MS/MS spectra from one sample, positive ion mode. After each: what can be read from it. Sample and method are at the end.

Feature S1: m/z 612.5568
81.071 | 17 (C6H9+)
95.085 | 28 (C7H11+)
97.103 | 14
107.084 | 15 (C8H11+)
109.101 | 34 (C8H13+)
111.117 | 15 (C8H15+)
121.101 | 29 (C9H13+)
123.119 | 17
135.117 | 29 (C10H15+)
139.111 | 14 (C9H15O+)
141.127 | 56 (C9H17O+)
149.133 | 33 (C11H17+)
163.147 | 20 (C12H19+)
165.164 | 21 (C12H21+)
245.227 | 39 (C18H29+)
247.243 | 26 (C18H31+)
253.254 | 28 (C17H33O+)
263.237 | 72 (C18H31O+)
265.254 | 100 (C18H33O+)
266.255 | 29
281.250 | 54 (C18H33O2+)
299.259 | 77 (C18H35O3+)
527.480 | 16 (C36H63O2+ loss of CH11NO3)
545.493 | 59 (C36H65O3+ loss of CH9NO2)
546.497 | 31
561.493 | 19
609.507 | 67
610.512 | 20
-> C37H74NO5+; most likely C37H70O5 as [M+NH4]+. No structure assigned. RT = 667 s

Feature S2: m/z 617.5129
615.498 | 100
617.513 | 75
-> Ion formula probably C37H70NaO5+. Another ion of the same compound would help confirm this. RT = 666 s

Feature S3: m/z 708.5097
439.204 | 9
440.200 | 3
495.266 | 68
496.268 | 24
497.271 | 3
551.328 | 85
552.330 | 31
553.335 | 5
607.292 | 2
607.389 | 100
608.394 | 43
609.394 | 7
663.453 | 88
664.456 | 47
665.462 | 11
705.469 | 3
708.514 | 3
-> Ranked ion formulas (unconfirmed): C37H75NO9P+ (90% of fragment height). Losses from the precursor: C2H7N to 663.453. RT = 694 s

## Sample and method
Source: Mus musculus
MS platform: maXis
Study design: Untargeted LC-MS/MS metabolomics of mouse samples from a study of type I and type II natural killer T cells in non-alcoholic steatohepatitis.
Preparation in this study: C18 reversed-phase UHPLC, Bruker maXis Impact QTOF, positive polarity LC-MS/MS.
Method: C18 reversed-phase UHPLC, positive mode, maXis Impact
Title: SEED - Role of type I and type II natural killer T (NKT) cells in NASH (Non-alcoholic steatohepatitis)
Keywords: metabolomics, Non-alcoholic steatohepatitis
